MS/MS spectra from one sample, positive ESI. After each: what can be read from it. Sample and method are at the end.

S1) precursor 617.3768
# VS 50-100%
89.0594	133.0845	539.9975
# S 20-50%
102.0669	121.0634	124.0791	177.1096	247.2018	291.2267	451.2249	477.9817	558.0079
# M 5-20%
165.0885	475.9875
Fragments with one fitting formula: 89.0594 C4H9O2+. Often a marker: 89.0594 (polyethylene glycol unit); isomers are possible. Formula: undetermined. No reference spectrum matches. Elutes at 413 s.

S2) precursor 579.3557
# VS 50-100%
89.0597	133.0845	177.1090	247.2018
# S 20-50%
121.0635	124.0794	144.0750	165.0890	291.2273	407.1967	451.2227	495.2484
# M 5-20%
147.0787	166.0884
Fragments with one fitting formula: 89.0597 C4H9O2+. Often a marker: 89.0597 (polyethylene glycol unit); isomers are possible. Formula: undetermined. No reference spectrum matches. Elutes at 414 s.

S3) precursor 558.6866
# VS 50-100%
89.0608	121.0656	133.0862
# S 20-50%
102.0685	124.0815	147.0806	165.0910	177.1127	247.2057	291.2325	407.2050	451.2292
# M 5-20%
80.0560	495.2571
Fragments with one fitting formula: 89.0608 C4H9O2+. Often a marker: 89.0608 (polyethylene glycol unit); isomers are possible. Formula: undetermined. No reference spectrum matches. Elutes at 414 s.

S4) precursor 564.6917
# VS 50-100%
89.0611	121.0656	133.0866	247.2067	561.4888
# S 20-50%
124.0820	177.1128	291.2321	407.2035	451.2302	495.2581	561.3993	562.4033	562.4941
Fragments with one fitting formula: 89.0611 C4H9O2+. Often a marker: 89.0611 (polyethylene glycol unit); isomers are possible. Formula: undetermined. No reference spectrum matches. Elutes at 414 s.

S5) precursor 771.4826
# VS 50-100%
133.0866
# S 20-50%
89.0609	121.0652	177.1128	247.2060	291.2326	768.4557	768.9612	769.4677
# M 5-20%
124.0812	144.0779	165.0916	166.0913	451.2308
Fragments with one fitting formula: 89.0609 C4H9O2+. Often a marker: 89.0609 (polyethylene glycol unit); isomers are possible. Formula: undetermined. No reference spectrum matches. Elutes at 415 s.

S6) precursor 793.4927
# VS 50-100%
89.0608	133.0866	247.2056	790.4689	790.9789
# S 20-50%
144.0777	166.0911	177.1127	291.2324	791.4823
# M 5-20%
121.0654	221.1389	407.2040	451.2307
Fragments with one fitting formula: 89.0608 C4H9O2+. Often a marker: 89.0608 (polyethylene glycol unit); isomers are possible. Formula: undetermined. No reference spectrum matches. Elutes at 415 s.

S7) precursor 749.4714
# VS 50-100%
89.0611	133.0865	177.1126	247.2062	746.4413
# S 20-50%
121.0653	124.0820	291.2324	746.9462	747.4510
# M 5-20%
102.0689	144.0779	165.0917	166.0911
Fragments with one fitting formula: 89.0611 C4H9O2+. Often a marker: 89.0611 (polyethylene glycol unit); isomers are possible. Formula: undetermined. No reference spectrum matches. Elutes at 415 s.

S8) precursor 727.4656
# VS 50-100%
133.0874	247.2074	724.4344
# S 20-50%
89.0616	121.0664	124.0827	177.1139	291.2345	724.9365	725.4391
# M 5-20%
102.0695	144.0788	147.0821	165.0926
Fragments with one fitting formula: 89.0616 C4H9O2+. Often a marker: 89.0616 (polyethylene glycol unit); isomers are possible. Formula: undetermined. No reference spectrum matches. Elutes at 416 s.

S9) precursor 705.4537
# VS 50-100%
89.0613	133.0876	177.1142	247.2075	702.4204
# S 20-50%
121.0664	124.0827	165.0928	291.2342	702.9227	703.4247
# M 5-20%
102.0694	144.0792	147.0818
Fragments with one fitting formula: 89.0613 C4H9O2+. Often a marker: 89.0613 (polyethylene glycol unit); isomers are possible. Formula: undetermined. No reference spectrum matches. Elutes at 416 s.

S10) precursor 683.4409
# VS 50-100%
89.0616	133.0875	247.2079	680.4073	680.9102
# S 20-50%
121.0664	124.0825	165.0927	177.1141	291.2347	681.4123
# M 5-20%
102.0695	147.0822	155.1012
Best ion formula, uncertain: C35H64NaO11+. This scan alone may not settle the call. Elutes at 417 s.
Peak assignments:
  89.0616 = C4H9O2+
  121.0664 = C8H9O+
  133.0875 = C6H13O3+
  147.0822 = C10H11O+
  165.0927 = C10H13O2+
  177.1141 = C8H17O4+
  247.2079 = C17H27O+
  291.2347 = C19H31O2+
Chance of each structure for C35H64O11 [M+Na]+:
  CCCCCCCCCc1ccc(OCCOCCOCCOCCOCCOCCOCCOCCOCCOCCO)cc1, p=36%
  something else, p=64%

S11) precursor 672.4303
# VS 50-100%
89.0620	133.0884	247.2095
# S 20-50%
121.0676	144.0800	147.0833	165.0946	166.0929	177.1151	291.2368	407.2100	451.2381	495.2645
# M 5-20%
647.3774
Best ion formula, uncertain: C35H62NO11+. The call may need more than this one scan. Some main peaks are unassigned, so the spectrum may be mixed. Elutes at 418 s.

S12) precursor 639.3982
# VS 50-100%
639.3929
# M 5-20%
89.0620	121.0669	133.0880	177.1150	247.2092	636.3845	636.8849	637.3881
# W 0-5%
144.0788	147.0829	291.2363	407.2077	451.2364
Formula: undetermined. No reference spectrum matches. Elutes at 421 s.

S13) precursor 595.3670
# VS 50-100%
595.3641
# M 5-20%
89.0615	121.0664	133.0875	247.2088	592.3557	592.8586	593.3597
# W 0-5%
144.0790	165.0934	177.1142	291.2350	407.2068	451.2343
Fragments with one fitting formula: 89.0615 C4H9O2+. Often a marker: 89.0615 (polyethylene glycol unit); isomers are possible. Formula: undetermined. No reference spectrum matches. Elutes at 423 s.

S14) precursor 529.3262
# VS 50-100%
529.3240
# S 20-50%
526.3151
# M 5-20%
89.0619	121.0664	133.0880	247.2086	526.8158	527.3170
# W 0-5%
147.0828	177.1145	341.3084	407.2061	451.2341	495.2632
Best ion formula, uncertain: C26H51NaO7P+. This ion alone may not settle the call. Elutes at 423 s.

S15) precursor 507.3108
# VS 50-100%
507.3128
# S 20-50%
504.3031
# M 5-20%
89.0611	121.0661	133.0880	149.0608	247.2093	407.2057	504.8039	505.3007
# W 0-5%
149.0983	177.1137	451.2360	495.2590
Fragments with one fitting formula: 89.0611 C4H9O2+. Often a marker: 89.0611 (polyethylene glycol unit); isomers are possible. Formula: undetermined. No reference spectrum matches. Elutes at 425 s.

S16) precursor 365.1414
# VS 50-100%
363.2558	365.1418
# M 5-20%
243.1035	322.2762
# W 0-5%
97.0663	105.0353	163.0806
Best ion formula, uncertain: C20H22NaO5+. This scan alone may not settle the call. Elutes at 427 s.

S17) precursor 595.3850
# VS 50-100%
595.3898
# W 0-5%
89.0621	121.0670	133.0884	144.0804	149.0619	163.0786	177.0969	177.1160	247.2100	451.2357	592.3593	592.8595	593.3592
Best ion formula, uncertain: C31H56NaO9+. This ion alone may not settle the call. Elutes at 428 s.

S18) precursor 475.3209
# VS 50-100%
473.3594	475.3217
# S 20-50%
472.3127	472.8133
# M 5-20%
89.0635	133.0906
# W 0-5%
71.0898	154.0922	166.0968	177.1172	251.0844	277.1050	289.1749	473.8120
Best ion formula, uncertain: C27H43N2O5+. The call may need more than this one scan. Some main peaks are unassigned, so the spectrum may be mixed. Elutes at 435 s.

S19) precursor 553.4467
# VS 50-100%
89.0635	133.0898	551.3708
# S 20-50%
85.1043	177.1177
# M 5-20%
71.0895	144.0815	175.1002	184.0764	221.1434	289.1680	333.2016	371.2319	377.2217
Best ion formula, uncertain: C28H61N2O8+. This ion alone may not settle the call. Some main peaks are unassigned, so the spectrum may be mixed. Elutes at 439 s.

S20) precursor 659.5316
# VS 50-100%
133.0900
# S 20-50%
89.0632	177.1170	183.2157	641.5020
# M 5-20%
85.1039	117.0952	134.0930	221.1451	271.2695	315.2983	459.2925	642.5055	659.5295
Best ion formula, uncertain: C39H72NaO6+. The call may need more than this one scan. Some main peaks are unassigned, so the spectrum may be mixed. Elutes at 454 s.

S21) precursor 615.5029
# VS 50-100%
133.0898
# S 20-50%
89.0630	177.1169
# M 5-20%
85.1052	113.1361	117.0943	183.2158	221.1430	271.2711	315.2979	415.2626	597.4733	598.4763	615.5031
Best ion formula, uncertain: C37H68NaO5+. The call may need more than this one scan. Some main peaks are unassigned, so the spectrum may be mixed. Elutes at 455 s.

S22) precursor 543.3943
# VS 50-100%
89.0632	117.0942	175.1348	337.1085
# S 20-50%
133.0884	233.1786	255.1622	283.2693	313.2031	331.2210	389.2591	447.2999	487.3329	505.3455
Neutral losses: C4H8 to 487.3329. Formula: undetermined. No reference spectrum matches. Elutes at 474 s.

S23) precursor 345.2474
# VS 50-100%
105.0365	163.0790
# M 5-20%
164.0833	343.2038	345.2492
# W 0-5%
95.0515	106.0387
Best ion formula, uncertain: C22H33O3+. This scan alone may not settle the call. Some main peaks are unassigned, so the spectrum may be mixed. Elutes at 481 s.

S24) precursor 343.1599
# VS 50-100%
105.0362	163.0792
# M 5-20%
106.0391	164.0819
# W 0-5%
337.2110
Candidate ion formulas, none certain: C18H23N4OS+ 0.37. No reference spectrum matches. Elutes at 487 s.

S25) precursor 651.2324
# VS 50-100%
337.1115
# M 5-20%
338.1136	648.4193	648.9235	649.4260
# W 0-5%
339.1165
Candidate ion formulas, none certain: C31H39O15+ 0.19. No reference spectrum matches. Elutes at 493 s.

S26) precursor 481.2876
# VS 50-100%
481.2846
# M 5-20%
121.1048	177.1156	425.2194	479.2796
Best ion formula, uncertain: C32H37N2O2+. This scan alone may not settle the call. Elutes at 496 s.

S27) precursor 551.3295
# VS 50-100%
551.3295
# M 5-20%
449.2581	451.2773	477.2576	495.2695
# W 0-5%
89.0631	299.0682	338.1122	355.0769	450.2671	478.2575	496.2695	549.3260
Ion C33H44FN2O4+, likely [M+H]+ of C33H43FN2O4; structure open. This scan alone may not settle the call. Elutes at 507 s.
Peak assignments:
  450.2671 = C28H36NO4+
  477.2576 = C29H34FN2O3+
  495.2695 = C29H36FN2O4+
Chance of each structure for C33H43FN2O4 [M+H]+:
  Cc1nc2c(cc(C3CCC(C)(C)CC3)n2C)c(-c2cc(F)c3c(c2C)CCCO3)c1C(OC(C)(C)C)C(=O)O, p=27%
  something else, p=73%

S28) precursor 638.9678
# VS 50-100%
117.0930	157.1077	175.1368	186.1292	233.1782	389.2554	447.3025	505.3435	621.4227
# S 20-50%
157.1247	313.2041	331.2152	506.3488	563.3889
Fragments with one fitting formula: 157.1247 C9H17O2+, 117.0930 C6H13O2+. Formula: undetermined. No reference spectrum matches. Elutes at 517 s.

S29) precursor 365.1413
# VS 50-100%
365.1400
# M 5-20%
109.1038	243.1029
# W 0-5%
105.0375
Best ion formula, uncertain: C20H22NaO5+. This scan alone may not settle the call. Elutes at 521 s.

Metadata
Source: Homo sapiens
MS platform: maXis
Preparation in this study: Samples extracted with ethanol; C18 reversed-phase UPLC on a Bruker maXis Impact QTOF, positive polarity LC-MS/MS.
Method: C18 RP-UPLC maXis Impact positive mode
Material: feces
Clinical group: healthy late preterm infant
